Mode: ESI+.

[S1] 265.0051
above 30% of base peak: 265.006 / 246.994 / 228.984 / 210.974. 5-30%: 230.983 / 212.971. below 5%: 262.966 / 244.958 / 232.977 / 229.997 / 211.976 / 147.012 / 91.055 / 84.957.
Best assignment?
Reads as inorganic or metal-containing ion. (p = 0.80). Retention time: 1.9 min.

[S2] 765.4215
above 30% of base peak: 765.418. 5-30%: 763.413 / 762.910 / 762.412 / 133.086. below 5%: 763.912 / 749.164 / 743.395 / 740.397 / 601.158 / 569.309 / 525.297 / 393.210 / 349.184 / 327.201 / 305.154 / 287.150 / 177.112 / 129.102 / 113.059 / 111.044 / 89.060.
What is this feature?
By mass alone: 133.086 C6H13O3+, 129.102 C6H13N2O+, 111.044 C6H7O2+. Commonly read as 133.086 (polyethylene glycol unit), though other structures fit. Retention time: 4.6 min.

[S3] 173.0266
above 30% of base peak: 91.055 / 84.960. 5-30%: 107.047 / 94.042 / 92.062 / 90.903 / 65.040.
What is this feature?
Tentative composition C7H9O3S+. This spectrum alone may not be enough to confirm it. (p = 0.84). Retention time: 2.4 min.
Structure candidates for C7H8O3S [M+H]+, most likely first: p-Toluenesulfonic acid, Cc1ccc(S(=O)(=O)O)cc1 (0.43) | 2-Methylbenzenesulfonic acid, Cc1ccccc1S(=O)(=O)O (0.13) | cyclohepta-1,3,6-triene-1-sulfonic acid, O=S(=O)(O)C1=CC=CCC=C1 (0.03) | not listed (0.41)

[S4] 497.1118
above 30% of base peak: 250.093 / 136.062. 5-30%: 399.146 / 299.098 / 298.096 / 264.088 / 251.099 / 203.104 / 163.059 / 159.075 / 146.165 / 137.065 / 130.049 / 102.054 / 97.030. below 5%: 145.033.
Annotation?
Peaks explained: 399.146 C15H23N6O5S+, 146.165 C7H20N3+, 145.033 C6H9O2S+, 136.062 C5H6N5+. Tentative composition C15H25N6O9S2+. (p = 0.63). Retention time: 0.3 min.

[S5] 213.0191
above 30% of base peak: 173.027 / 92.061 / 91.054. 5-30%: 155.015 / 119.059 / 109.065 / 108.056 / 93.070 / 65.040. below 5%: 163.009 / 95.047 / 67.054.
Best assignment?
By mass alone: 108.056 C5H6N3+. Retention time: 1.5 min.

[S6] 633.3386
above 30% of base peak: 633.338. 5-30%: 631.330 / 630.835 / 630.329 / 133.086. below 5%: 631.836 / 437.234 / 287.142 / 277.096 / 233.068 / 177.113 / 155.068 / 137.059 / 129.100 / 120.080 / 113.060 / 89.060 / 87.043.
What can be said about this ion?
By mass alone: 133.086 C6H13O3+, 113.060 C6H9O2+. Commonly read as 133.086 (polyethylene glycol unit), though other structures fit. Retention time: 4.4 min.

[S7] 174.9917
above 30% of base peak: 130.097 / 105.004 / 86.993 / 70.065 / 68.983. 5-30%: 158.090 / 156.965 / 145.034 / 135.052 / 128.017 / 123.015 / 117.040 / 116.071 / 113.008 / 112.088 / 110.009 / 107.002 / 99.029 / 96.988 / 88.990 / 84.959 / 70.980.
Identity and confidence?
No annotation. Retention time: 0.2 min.

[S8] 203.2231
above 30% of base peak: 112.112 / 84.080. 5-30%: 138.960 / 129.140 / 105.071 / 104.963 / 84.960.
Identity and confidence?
Ion formula C10H27N4+; adduct and structure open. Much of the strong signal is not assigned to this ion. Retention time: 2.7 min.

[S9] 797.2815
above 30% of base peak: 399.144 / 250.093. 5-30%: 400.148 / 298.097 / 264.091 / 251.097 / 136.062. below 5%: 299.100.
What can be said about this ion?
Likely S-adenosyl-L-methionine, C[S+](CCC(N)C(=O)O)CC1OC(n2cnc3c(N)ncnc32)C(O)C1O (C15H22N6O5S, [2M+H]+). This ion alone may not settle the call. (p = 0.77). Retention time: 0.3 min.

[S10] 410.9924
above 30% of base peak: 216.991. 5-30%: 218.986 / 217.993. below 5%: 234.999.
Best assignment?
Formula candidates: C13H12N2NaO8S2+ (score 0.14, explains 100%). Retention time: 2.0 min.

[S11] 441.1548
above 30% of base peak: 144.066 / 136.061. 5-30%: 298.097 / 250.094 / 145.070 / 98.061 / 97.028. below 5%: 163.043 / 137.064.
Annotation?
[M]+ of C17H25N6O6S; best candidate, uncertain: CC(=O)NC(CC[S+](C)CC1OC(n2cnc3c(N)ncnc32)C(O)C1O)C(=O)O. (p = 0.68). Retention time: 0.4 min.
Structure candidates for C17H25N6O6S [M]+, most likely first: CC(=O)NC(CC[S+](C)CC1OC(n2cnc3c(N)ncnc32)C(O)C1O)C(=O)O (0.68) | C[S+](CCCC(=O)NCC(=O)O)CC1OC(n2cnc3c(N)ncnc32)C(O)C1O (in silico) (0.03) | not listed (0.29)

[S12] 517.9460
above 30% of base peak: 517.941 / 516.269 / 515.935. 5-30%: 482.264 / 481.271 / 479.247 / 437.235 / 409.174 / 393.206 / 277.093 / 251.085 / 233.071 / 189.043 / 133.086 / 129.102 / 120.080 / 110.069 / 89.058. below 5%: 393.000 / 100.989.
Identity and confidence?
By mass alone: 133.086 C6H13O3+, 129.102 C6H13N2O+. Retention time: 4.6 min.

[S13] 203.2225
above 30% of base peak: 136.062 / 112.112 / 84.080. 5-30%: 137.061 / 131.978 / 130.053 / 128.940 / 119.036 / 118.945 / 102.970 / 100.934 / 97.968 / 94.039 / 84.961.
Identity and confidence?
No annotation. Retention time: 0.5 min.

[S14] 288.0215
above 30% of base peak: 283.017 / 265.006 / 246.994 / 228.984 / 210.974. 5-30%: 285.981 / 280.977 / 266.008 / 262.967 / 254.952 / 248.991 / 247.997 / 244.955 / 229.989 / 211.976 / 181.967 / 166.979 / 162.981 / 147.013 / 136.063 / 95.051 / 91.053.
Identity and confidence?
Reads as metal adduct ion. (p = 0.62). Retention time: 1.4 min.

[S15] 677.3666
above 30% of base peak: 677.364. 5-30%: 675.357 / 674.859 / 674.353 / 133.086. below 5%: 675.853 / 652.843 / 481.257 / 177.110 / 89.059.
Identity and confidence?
By mass alone: 133.086 C6H13O3+, 89.059 C4H9O2+. Commonly read as 133.086 (polyethylene glycol unit), though other structures fit. Retention time: 4.4 min.

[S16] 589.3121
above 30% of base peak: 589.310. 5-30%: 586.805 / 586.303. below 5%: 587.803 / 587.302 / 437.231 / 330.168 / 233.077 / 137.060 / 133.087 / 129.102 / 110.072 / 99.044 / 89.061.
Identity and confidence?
By mass alone: 129.102 C6H13N2O+, 110.072 C5H8N3+, 99.044 C5H7O2+. Retention time: 4.3 min.

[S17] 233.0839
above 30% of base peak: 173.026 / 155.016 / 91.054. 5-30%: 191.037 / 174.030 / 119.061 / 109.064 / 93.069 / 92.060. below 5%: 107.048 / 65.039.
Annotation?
Neutral losses: C3H6 to 191.037. By mass alone: 91.054 C7H7+. Commonly read as 91.054 (benzyl or tropylium), though other structures fit. Formula candidates: C10H17O4S+ (score 0.33, explains 55%). Retention time: 1.5 min.

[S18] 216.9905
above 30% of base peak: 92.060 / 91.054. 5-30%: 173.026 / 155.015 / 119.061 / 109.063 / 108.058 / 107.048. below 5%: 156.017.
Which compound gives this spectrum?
Unknown. Retention time: 1.4 min.

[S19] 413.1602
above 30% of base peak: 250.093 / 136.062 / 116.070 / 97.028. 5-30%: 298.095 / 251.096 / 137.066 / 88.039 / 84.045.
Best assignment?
Peaks explained: 250.093 C10H12N5O3+, 136.062 C5H6N5+, 116.070 C5H10NO2+, 97.028 C5H5O2+, 88.039 C3H6NO2+, 84.045 C4H6NO+. [M]+ of C16H25N6O5S; best candidate, uncertain: COC(=O)C(N)CC[S+](C)CC1OC(n2cnc3c(N)ncnc32)C(O)C1O. (p = 0.56). Retention time: 0.3 min.
Structure candidates, most likely first: COC(=O)C(N)CC[S+](C)CC1OC(n2cnc3c(N)ncnc32)C(O)C1O as [M]+ (0.56) | CC[S+](CCC(N)C(=O)[O-])CC1OC(n2cnc3c(N)ncnc32)C(O)C1O as [M+H]+ (0.09) | C[S+](CCC(C)(N)C(=O)[O-])CC1OC(n2cnc3c(N)ncnc32)C(O)C1O as [M+H]+ (0.04) | not listed (0.31)

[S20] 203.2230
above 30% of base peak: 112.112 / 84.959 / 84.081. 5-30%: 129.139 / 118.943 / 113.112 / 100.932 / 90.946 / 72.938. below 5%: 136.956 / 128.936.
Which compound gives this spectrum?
Ion formula C10H27N4+; adduct and structure open. Much of the strong signal is not assigned to this ion. Retention time: 1.2 min.

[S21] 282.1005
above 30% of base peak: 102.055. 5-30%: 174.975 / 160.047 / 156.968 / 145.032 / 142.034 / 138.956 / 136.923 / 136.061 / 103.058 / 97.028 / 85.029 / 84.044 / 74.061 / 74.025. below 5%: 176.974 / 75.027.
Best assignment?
Ion C10H20NO6S+, likely [M+H]+ of C10H19NO6S; structure open. Likely class: Carboxylic acids and derivatives. (p = 0.77). Retention time: 0.2 min.

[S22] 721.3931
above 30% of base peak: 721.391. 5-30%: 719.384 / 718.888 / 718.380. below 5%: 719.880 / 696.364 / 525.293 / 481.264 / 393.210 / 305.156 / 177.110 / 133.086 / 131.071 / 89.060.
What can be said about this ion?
By mass alone: 133.086 C6H13O3+, 89.060 C4H9O2+. Commonly read as 133.086 (polyethylene glycol unit), though other structures fit. Retention time: 4.5 min.

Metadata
Source given for the study: Acinonyx jubatus
Instrument: maXis
Preparation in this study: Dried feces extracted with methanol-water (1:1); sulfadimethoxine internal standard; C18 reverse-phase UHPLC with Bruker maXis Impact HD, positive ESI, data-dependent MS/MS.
Material: denamarin
Method: C18 positive ESI maXis
Project: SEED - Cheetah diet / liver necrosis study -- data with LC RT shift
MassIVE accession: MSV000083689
